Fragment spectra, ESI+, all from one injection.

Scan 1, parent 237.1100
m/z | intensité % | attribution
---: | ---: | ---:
95.049 | 9 | C6H7O+ (C5H11NaO3 lost)
107.085 | 7 | C8H11+ (C3H7NaO4 lost)
111.044 | 10 | C6H7O2+ (C5H11NaO2 lost)
113.059 | 6 | C6H9O2+ (C5H9NaO2 lost)
117.054 | 11 | C5H9O3+ (C6H9NaO lost)
121.065 | 8 | C8H9O+ (C3H9NaO3 lost)
127.075 | 8 | C7H11O2+ (C4H7NaO2 lost)
135.080 | 6 | C9H11O+ (C2H7NaO3 lost)
147.080 | 6 | C10H11O+ (CH7NaO3 lost)
149.096 | 10 | C10H13O+ (CH5NaO3 lost)
155.070 | 10 | C8H11O3+ (C3H7NaO lost)
163.075 | 7 | C10H11O2+ (CH7NaO2 lost)
173.096 | 10 | 
177.090 | 9 | C11H13O2+ (H5NaO2 lost)
191.106 | 13 | 
213.922 | 7 | 
219.099 | 6 | C11H16NaO3+ (H2O lost)
237.109 | 100 | C11H18NaO4+ (precursor)
Best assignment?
Ion C11H18NaO4+, likely [M+Na]+ of C11H18O4; structure open. A better scan would help confirm this. Retention 213 s.

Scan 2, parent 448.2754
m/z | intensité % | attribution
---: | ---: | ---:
87.044 | 100 | C4H7O2+
89.060 | 21 | C4H9O2+
95.049 | 5 | C6H7O+
113.060 | 14 | C6H9O2+
117.091 | 3 | 
131.070 | 16 | C6H11O3+
133.086 | 11 | C6H13O3+
157.086 | 3 | 
175.097 | 6 | C8H15O4+
177.112 | 5 | C8H17O4+
201.113 | 3 | 
219.123 | 7 | C10H19O5+
395.228 | 5 | C18H35O9+ (2 H2O + NH3 lost)
Annotation?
Tentative composition C18H42NO11+. Retention 214 s.

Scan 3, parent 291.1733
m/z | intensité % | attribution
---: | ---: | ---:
84.081 | 31 | C5H10N+
132.084 | 100 | C6H14NS+ (C7H13NO3 lost)
169.087 | 2 | 
170.089 | 3 | 
174.091 | 3 | 
176.108 | 2 | 
245.130 | 3 | 
273.124 | 3 | 
291.173 | 26 | C13H27N2O3S+ (precursor)
What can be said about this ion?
Ion C13H27N2O3S+, likely [M+H]+ of C13H26N2O3S; structure open. Class: Carboxylic acids and derivatives. A better scan would help confirm this. Retention 215 s.

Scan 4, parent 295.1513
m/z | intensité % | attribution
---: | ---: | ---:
207.099 | 4 | C10H16NaO3+ (C4H8O2 lost)
237.110 | 95 | C11H18NaO4+ (C3H6O lost)
251.096 | 10 | 
277.076 | 14 | 
295.152 | 100 | C14H24NaO5+ (precursor)
Which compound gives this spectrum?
Tentative composition C14H24NaO5+. Another ion of the same compound would help confirm this. Retention 215 s.

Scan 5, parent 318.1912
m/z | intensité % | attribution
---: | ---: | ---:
97.065 | 47 | C6H9O+
107.086 | 45 | C8H11+
115.039 | 25 | C5H7O3+
115.076 | 100 | C6H11O2+
123.081 | 99 | C8H11O+ (C7H17NO5 lost)
125.060 | 18 | C7H9O2+ (C8H19NO4 lost)
125.096 | 21 | C8H13O+ (C7H15NO5 lost)
135.117 | 21 | C10H15+ (C5H13NO6 lost)
149.096 | 52 | C10H13O+ (C5H15NO5 lost)
167.107 | 24 | C10H15O2+ (C5H13NO4 lost)
179.107 | 48 | 
195.138 | 43 | C12H19O2+ (C3H9NO4 lost)
197.117 | 46 | C11H17O3+ (C4H11NO3 lost)
225.149 | 48 | C13H21O3+ (C2H7NO3 lost)
237.113 | 21 | C13H17O4+ (C2H11NO2 lost)
237.149 | 41 | C14H21O3+ (CH7NO3 lost)
255.123 | 23 | C13H19O5+ (C2H9NO lost)
283.115 | 24 | 
Annotation?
Tentative composition C15H28NO6+. A better scan would help confirm this. Retention 217 s.

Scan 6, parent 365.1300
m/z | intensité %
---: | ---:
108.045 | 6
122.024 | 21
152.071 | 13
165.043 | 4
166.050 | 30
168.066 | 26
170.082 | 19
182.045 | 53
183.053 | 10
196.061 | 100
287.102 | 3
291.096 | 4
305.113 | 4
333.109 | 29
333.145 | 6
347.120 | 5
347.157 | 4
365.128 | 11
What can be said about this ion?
Ranked ion formulas (unconfirmed): C18H19F2N2O4+ (78% of fragment height). Top candidate: [M+H]+ of C18H18F2N2O4. If C18H19F2N2O4+: main product ions: 347.120 C18H17F2N2O3+, 196.061 C9H10NO4+, 182.045 C8H8NO4+, 168.066 C8H10NO3+, 122.024 C6H4NO2+. Retention 217 s.

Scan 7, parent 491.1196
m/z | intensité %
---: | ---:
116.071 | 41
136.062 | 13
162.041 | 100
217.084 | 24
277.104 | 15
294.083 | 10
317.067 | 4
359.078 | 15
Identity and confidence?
Precursor loses C5H8O4 to 359.078. Low-mass fragments fit 162.041 C6H4N5O+, 136.062 C5H6N5+, 116.071 C5H10NO2+. Ranked ion formulas (unconfirmed): C16H23N6O10S+ (95% of fragment height). Retention 217 s.

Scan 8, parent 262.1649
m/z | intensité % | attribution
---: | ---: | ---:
79.055 | 8 | C6H7+ (C6H17NO5 lost)
81.070 | 56 | C6H9+ (C6H15NO5 lost)
97.065 | 9 | C6H9O+ (C6H15NO4 lost)
99.080 | 30 | C6H11O+ (C6H13NO4 lost)
100.076 | 12 | 
105.070 | 13 | C8H9+ (C4H15NO5 lost)
109.065 | 39 | C7H9O+ (C5H15NO4 lost)
141.091 | 69 | C8H13O2+ (C4H11NO3 lost)
167.071 | 14 | C9H11O3+ (C3H13NO2 lost)
181.086 | 17 | C10H13O3+ (C2H11NO2 lost)
184.098 | 12 | 
195.067 | 8 | 
202.108 | 100 | C9H16NO4+ (C3H8O lost)
209.080 | 15 | 
216.139 | 11 | 
227.092 | 27 | 
244.096 | 14 | 
244.134 | 15 | 
Identity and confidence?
Tentative composition C12H24NO5+. A better scan would help confirm this. Retention 218 s.

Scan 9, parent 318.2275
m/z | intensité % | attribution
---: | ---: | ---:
97.065 | 16 | C6H9O+
109.065 | 14 | C7H9O+
115.039 | 24 | C5H7O3+
115.076 | 100 | C6H11O2+
123.081 | 23 | C8H11O+ (C8H21NO4 lost)
137.096 | 13 | C9H13O+ (C7H19NO4 lost)
138.055 | 16 | C7H8NO2+ (C9H24O3 lost)
149.097 | 20 | C10H13O+ (C6H19NO4 lost)
177.092 | 19 | 
179.107 | 16 | 
219.102 | 18 | 
230.120 | 13 | 
240.113 | 13 | 
254.128 | 13 | 
255.124 | 15 | 
283.082 | 16 | 
283.116 | 25 | 
300.136 | 25 | 
Best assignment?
Ion C16H32NO5+, likely [M+H]+ of C16H31NO5; structure open. Retention 218 s.

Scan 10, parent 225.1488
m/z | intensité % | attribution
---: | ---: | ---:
95.086 | 6 | C7H11+ (C6H10O3 lost)
99.044 | 100 | C5H7O2+ (C8H14O lost)
105.070 | 5 | C8H9+ (C5H12O3 lost)
107.086 | 34 | C8H11+ (C5H10O3 lost)
109.065 | 28 | C7H9O+ (C6H12O2 lost)
121.101 | 16 | C9H13+ (C4H8O3 lost)
123.081 | 29 | C8H11O+ (C5H10O2 lost)
123.117 | 13 | C9H15+ (C4H6O3 lost)
125.096 | 12 | C8H13O+ (C5H8O2 lost)
147.117 | 7 | C11H15+ (C2H6O3 lost)
149.096 | 21 | C10H13O+ (C3H8O2 lost)
151.087 | 11 | 
165.128 | 14 | C11H17O+ (C2H4O2 lost)
167.107 | 40 | C10H15O2+ (C3H6O lost)
183.113 | 45 | 
183.138 | 40 | C11H19O2+ (C2H2O lost)
193.098 | 16 | 
225.148 | 23 | C13H21O3+ (precursor)
Annotation?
Ion C13H21O3+, likely [M+H]+ of C13H20O3; structure open. Retention 219 s.

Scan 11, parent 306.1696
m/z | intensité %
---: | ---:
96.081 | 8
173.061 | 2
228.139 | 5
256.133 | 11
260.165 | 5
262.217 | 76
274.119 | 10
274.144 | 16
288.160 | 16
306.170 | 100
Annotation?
Ion C17H24NO4+, likely [M+H]+ of C17H23NO4; structure open. Retention 220 s.

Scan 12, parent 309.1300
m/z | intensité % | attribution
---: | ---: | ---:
105.070 | 2 | C8H9+
124.076 | 5 | C7H10NO+ (C5H7N5O3 lost)
125.021 | 8 | 
145.102 | 2 | 
147.080 | 2 | 
150.078 | 50 | C6H8N5+ (C6H9NO4 lost)
159.080 | 2 | 
173.096 | 2 | 
189.091 | 4 | 
203.106 | 4 | 
207.098 | 7 | C8H11N6O+ (C4H6O3 lost)
217.084 | 3 | 
221.115 | 9 | C9H13N6O+ (C3H4O3 lost)
277.120 | 2 | 
291.089 | 4 | 
291.130 | 10 | 
291.208 | 4 | 
309.132 | 100 | C12H17N6O4+ (precursor)
Best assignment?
Tentative composition C12H17N6O4+. A better scan would help confirm this. Retention 221 s.

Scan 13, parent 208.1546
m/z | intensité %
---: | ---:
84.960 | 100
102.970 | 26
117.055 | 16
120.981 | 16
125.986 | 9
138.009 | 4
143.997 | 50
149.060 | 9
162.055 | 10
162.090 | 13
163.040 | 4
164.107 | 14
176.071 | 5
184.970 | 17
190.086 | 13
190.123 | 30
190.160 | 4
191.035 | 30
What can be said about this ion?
Tentative composition C9H22NO4+. This spectrum alone may not be enough to confirm it. Some main peaks are unassigned, so the spectrum may be mixed. Retention 223 s.

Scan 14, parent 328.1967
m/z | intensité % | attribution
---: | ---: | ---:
87.044 | 2 | 
89.060 | 25 | C4H9O2+
103.039 | 2 | 
117.055 | 100 | C5H9O3+
133.086 | 14 | C6H13O3+ (C7H17NO5 lost)
161.081 | 7 | C7H13O4+ (C6H17NO4 lost)
177.113 | 5 | C8H17O4+ (C5H13NO4 lost)
264.087 | 3 | 
296.113 | 2 | 
311.170 | 13 | C13H27O8+ (NH3 lost)
Which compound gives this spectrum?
Likely COC(=O)COCCOCCOCCOCCOCCO (C13H26O8, [M+NH4]+). Class: Carboxylic acids and derivatives. Retention 223 s.
Chance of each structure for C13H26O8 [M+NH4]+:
  COC(=O)COCCOCCOCCOCCOCCO (0.73)
  not listed (0.27)

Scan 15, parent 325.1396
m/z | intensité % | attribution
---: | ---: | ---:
81.034 | 10 | C5H5O+
99.044 | 7 | C5H7O2+
124.076 | 4 | 
175.087 | 5 | C10H11N2O+ (C5H10O5 lost)
191.082 | 100 | C10H11N2O2+ (C5H10O4 lost)
208.029 | 4 | 
215.107 | 4 | 
219.101 | 2 | 
233.117 | 3 | 
249.123 | 4 | C13H17N2O3+ (C2H4O3 lost)
261.114 | 5 | 
262.110 | 3 | 
275.103 | 9 | C14H15N2O4+ (CH6O2 lost)
279.130 | 3 | 
289.112 | 5 | 
293.115 | 6 | 
307.129 | 46 | C15H19N2O5+ (H2O lost)
325.136 | 34 | 
Best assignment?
[M+H]+ of C15H20N2O6; probably Quinoxalinedione + 2Methyl +, Cc1cc2[nH]c(=O)c(=O)n(CC(O)C(O)C(O)CO)c2cc1C or a near isomer. Retention 223 s.
Chance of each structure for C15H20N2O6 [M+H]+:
  Quinoxalinedione + 2Methyl +, Cc1cc2[nH]c(=O)c(=O)n(CC(O)C(O)C(O)CO)c2cc1C (0.26)
  not listed (0.74)

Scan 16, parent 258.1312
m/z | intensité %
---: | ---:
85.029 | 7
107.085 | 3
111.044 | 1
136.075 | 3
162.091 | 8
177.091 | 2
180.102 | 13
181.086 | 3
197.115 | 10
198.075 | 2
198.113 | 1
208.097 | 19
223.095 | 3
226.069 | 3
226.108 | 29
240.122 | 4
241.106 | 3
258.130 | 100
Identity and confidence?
Precursor loses NH3 to 241.106, H2O to 240.122. Low-mass fragments fit 107.085 C8H11+. Retention 227 s.

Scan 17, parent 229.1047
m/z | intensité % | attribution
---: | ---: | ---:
81.070 | 2 | C6H9+ (C3H9NaO5 lost)
95.049 | 3 | C6H7O+ (C3H11NaO4 lost)
95.086 | 2 | C7H11+ (C2H7NaO5 lost)
105.070 | 3 | C8H9+ (CH9NaO5 lost)
109.065 | 5 | C7H9O+ (C2H9NaO4 lost)
119.086 | 3 | C9H11+ (H7NaO5 lost)
121.101 | 2 | C9H13+ (H5NaO5 lost)
123.081 | 7 | C8H11O+ (CH7NaO4 lost)
137.096 | 3 | C9H13O+ (H5NaO4 lost)
147.081 | 3 | 
151.076 | 6 | C9H11O2+ (H7NaO3 lost)
165.091 | 10 | 
169.086 | 6 | C9H13O3+ (H5NaO2 lost)
179.070 | 3 | 
183.102 | 6 | 
193.086 | 5 | 
211.097 | 4 | 
229.105 | 100 | C9H18NaO5+ (precursor)
Which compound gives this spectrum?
Ion C9H18NaO5+, likely [M+Na]+ of C9H18O5; structure open. Retention 227 s.

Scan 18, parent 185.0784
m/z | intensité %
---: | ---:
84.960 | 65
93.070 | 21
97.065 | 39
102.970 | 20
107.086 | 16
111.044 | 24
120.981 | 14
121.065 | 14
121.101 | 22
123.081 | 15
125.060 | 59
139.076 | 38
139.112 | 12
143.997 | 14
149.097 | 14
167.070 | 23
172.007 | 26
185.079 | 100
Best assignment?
The ion is C7H14NaO4+. Another ion of the same compound would help confirm this. Retention 228 s.

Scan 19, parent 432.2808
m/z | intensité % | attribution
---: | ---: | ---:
87.044 | 6 | C4H7O2+
89.060 | 100 | C4H9O2+
107.070 | 2 | 
131.070 | 2 | 
133.086 | 69 | C6H13O3+
177.112 | 20 | C8H17O4+
221.139 | 3 | 
327.201 | 2 | 
371.228 | 2 | 
415.254 | 17 | C18H39O10+ (NH3 lost)
Identity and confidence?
Likely Nonaethylene glycol, OCCOCCOCCOCCOCCOCCOCCOCCOCCO (C18H38O10, [M+NH4]+). Class: Organooxygen compounds. Retention 228 s.
Chance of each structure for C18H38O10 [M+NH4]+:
  Nonaethylene glycol, OCCOCCOCCOCCOCCOCCOCCOCCOCCO (0.88)
  not listed (0.12)

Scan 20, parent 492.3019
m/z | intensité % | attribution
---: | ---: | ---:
87.044 | 100 | C4H7O2+
89.060 | 27 | C4H9O2+
95.049 | 3 | 
113.060 | 17 | C6H9O2+
117.091 | 4 | 
131.070 | 13 | C6H11O3+
133.086 | 17 | C6H13O3+
157.087 | 5 | C8H13O3+
175.097 | 7 | C8H15O4+
177.113 | 5 | C8H17O4+
201.112 | 3 | 
219.123 | 3 | 
245.139 | 2 | 
439.255 | 5 | C20H39O10+ (2 H2O + NH3 lost)
447.348 | 2 | 
Annotation?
Tentatively OCCOCCOCCOCCOCCOOCCOCCOCCOCCOCCO or a related isomer (C20H42O12, [M+NH4]+). Class: Organooxygen compounds. Retention 228 s.
Chance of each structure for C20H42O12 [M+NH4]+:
  OCCOCCOCCOCCOCCOOCCOCCOCCOCCOCCO (0.20)
  not listed (0.80)

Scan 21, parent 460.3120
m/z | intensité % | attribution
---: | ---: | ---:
87.044 | 5 | C4H7O2+
89.060 | 100 | C4H9O2+
107.070 | 3 | 
131.071 | 3 | 
133.086 | 84 | C6H13O3+
177.112 | 29 | C8H17O4+
221.139 | 4 | C10H21O5+
239.150 | 3 | 
283.175 | 4 | 
327.202 | 5 | C14H31O8+ (C6H15NO2 lost)
371.228 | 4 | 
415.254 | 39 | C18H39O10+ (C2H7N lost)
460.314 | 10 | C20H46NO10+ (precursor)
Annotation?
Tentatively PEG-10EO, CCOCCOCCOCCOCCOCCOCCOCCOCCOCCO (C20H42O10, [M+NH4]+). Retention 229 s.
Chance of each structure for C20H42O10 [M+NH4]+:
  PEG-10EO, CCOCCOCCOCCOCCOCCOCCOCCOCCOCCO (0.55)
  not listed (0.45)

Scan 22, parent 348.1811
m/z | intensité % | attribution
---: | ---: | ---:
93.070 | 2 | C7H9+
97.065 | 3 | C6H9O+
109.065 | 12 | C7H9O+
123.081 | 6 | C8H11O+
124.076 | 14 | C7H10NO+
133.101 | 2 | C10H13+
155.071 | 6 | C8H11O3+ (C11H15NO2 lost)
169.086 | 22 | C9H13O3+ (C10H13NO2 lost)
178.087 | 7 | C10H12NO2+ (C9H14O3 lost)
267.125 | 2 | 
267.158 | 3 | C15H23O4+ (C4H3NO lost)
285.133 | 2 | 
289.125 | 2 | 
290.129 | 31 | 
304.191 | 3 | C18H26NO3+ (CO2 lost)
312.181 | 2 | 
330.141 | 2 | 
348.181 | 100 | C19H26NO5+ (precursor)
What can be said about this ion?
Ion C19H26NO5+, likely [M+H]+ of C19H25NO5; structure open. A better scan would help confirm this. Retention 231 s.

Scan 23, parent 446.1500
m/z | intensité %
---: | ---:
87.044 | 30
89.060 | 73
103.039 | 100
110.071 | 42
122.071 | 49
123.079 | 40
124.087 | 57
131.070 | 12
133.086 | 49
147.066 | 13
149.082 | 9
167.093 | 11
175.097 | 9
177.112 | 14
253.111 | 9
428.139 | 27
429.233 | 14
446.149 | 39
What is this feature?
Precursor loses H2O to 428.139. Low-mass fragments fit 149.082 C7H9N4+, 133.086 C6H13O3+, 131.070 C6H11O3+, 124.087 C6H10N3+, 122.071 C6H8N3+, 110.071 C5H8N3+, 103.039 C4H7O3+, 89.060 C4H9O2+, 87.044 C4H7O2+. Commonly read as 133.086 (polyethylene glycol unit), 110.071 (histidine immonium), 89.060 (polyethylene glycol unit), though other structures fit. Ranked ion formulas (unconfirmed): C20H24N5O5S+ (96% of fragment height). Retention 232 s.

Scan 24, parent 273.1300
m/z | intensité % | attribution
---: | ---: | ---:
81.070 | 6 | C6H9+ (C5H13NaO6 lost)
101.060 | 23 | C5H9O2+ (C6H13NaO4 lost)
109.065 | 38 | C7H9O+ (C4H13NaO5 lost)
111.044 | 27 | C6H7O2+ (C5H15NaO4 lost)
114.092 | 23 | 
121.101 | 18 | C9H13+ (C2H9NaO6 lost)
123.081 | 15 | C8H11O+ (C3H11NaO5 lost)
123.117 | 8 | C9H15+ (C2H7NaO6 lost)
127.076 | 33 | C7H11O2+ (C4H11NaO4 lost)
139.112 | 27 | C9H15O+ (C2H7NaO5 lost)
157.123 | 8 | C9H17O2+ (C2H5NaO4 lost)
167.107 | 14 | C10H15O2+ (CH7NaO4 lost)
169.086 | 85 | C9H13O3+ (C2H9NaO3 lost)
173.079 | 14 | C6H14NaO4+ (C5H8O2 lost)
201.110 | 13 | C8H18NaO4+ (C3H4O2 lost)
227.128 | 10 | 
241.155 | 5 | 
273.131 | 100 | C11H22NaO6+ (precursor)
Which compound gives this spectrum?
Tentative composition C11H22NaO6+. Class: Carboxylic acids and derivatives. A better scan would help confirm this. Retention 232 s.

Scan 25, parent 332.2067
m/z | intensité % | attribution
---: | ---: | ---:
99.044 | 9 | C5H7O2+
101.060 | 10 | C5H9O2+
109.065 | 31 | C7H9O+
111.044 | 14 | C6H7O2+
121.101 | 13 | C9H13+
123.081 | 23 | C8H11O+
127.075 | 45 | C7H11O2+
139.112 | 9 | C9H15O+ (C7H15NO5 lost)
167.107 | 13 | C10H15O2+ (C6H15NO4 lost)
169.086 | 100 | C9H13O3+ (C7H17NO3 lost)
183.102 | 9 | C10H15O3+ (C6H15NO3 lost)
185.118 | 29 | C10H17O3+ (C6H13NO3 lost)
223.134 | 9 | C13H19O3+ (C3H11NO3 lost)
233.119 | 9 | 
251.129 | 11 | C14H19O4+ (C2H11NO2 lost)
269.139 | 23 | C14H21O5+ (C2H9NO lost)
279.122 | 11 | 
314.136 | 12 | 
Which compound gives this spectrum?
Ion C16H30NO6+, likely [M+NH4]+ of C16H26O6; structure open. A better scan would help confirm this. Retention 232 s.

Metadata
Sample origin: Pseudo-nitzschia hasleana
Mass spectrometer: Q-Exactive
Run details: extract: filtered (DOM); material: culture dissolved organic matter
Title: Pseudonitzschia Metabolomes
